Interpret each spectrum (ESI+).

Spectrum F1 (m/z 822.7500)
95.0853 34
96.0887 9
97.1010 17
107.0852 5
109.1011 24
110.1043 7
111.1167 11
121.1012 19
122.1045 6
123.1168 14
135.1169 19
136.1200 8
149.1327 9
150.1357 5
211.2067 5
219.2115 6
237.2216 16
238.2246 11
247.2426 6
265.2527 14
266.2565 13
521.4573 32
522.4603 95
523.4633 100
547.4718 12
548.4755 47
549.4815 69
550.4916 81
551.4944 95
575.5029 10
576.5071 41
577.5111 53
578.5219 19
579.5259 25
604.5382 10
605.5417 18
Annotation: Tentative composition C51H100NO6+. This spectrum alone may not be enough to confirm it. Observed at 26.9 min.

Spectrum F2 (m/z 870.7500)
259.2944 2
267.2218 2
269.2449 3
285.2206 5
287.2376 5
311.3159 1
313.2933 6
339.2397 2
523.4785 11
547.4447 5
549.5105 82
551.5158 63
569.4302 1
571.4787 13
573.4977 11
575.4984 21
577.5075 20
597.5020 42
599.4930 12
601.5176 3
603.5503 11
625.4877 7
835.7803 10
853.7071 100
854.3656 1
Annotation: Tentative composition C55H100NO6+. This scan alone may not settle the call. Observed at 27.0 min.

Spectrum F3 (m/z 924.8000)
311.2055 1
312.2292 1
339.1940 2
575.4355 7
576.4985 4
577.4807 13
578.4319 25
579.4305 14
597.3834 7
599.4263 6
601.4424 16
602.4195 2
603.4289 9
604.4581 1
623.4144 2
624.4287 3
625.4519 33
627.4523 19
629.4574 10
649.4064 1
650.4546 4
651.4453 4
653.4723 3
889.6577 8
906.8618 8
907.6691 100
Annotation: Tentative composition C59H106NO6+. Much of the strong signal is not assigned to this ion. Observed at 27.2 min.

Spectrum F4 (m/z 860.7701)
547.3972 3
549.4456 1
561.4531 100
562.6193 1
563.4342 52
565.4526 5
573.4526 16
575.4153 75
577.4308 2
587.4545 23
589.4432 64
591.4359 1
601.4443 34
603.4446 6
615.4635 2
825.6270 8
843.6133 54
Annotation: Tentative composition C54H102NO6+. Observed at 27.2 min.

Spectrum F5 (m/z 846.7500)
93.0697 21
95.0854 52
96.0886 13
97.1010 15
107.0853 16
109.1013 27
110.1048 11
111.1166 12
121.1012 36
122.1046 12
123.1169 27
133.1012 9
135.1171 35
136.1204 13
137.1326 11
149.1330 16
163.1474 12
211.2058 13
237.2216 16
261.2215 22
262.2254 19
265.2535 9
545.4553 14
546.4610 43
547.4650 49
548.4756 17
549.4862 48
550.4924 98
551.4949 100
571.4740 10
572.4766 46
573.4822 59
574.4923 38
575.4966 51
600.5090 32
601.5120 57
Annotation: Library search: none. No formula scored well. Fragments with one fitting formula: 149.1330 C11H17+, 137.1326 C10H17+, 135.1171 C10H15+, 133.1012 C10H13+, 123.1169 C9H15+, 121.1012 C9H13+, 111.1166 C8H15+, 109.1013 C8H13+, 107.0853 C8H11+, 97.1010 C7H13+, 95.0854 C7H11+, 93.0697 C7H9+. Observed at 26.7 min.

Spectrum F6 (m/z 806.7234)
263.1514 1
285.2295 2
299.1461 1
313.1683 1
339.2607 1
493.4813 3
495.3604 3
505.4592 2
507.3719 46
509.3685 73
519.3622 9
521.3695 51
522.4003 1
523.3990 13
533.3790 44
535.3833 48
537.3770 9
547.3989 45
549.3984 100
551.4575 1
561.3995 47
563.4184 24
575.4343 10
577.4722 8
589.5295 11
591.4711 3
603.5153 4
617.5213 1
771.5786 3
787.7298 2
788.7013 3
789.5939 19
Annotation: The ion is C50H96NO6+. This scan alone may not settle the call. Much of the strong signal is not assigned to this ion. Observed at 26.9 min.

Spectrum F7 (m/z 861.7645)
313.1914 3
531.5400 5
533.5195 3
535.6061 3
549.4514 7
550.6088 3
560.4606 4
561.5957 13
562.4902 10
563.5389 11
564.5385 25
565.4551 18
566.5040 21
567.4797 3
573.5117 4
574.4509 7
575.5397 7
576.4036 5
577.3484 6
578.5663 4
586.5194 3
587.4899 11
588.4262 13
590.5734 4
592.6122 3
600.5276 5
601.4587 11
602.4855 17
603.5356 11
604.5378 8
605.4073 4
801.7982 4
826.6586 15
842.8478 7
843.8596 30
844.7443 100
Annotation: The ion is C53H101N2O6+. This ion alone may not settle the call. Observed at 27.0 min.

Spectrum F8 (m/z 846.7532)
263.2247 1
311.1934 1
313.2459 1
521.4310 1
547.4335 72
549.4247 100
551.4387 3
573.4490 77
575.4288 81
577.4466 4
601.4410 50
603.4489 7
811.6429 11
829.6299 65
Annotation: The ion is C53H100NO6+. This scan alone may not settle the call. Much of the strong signal is not assigned to this ion. Observed at 27.1 min.

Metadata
Organism or sample type: Homo sapiens
Mass spectrometer: LTQ Velos ETD
Material: blood plasma
Method: LC-MS/MS lipidomics positive mode
Clinical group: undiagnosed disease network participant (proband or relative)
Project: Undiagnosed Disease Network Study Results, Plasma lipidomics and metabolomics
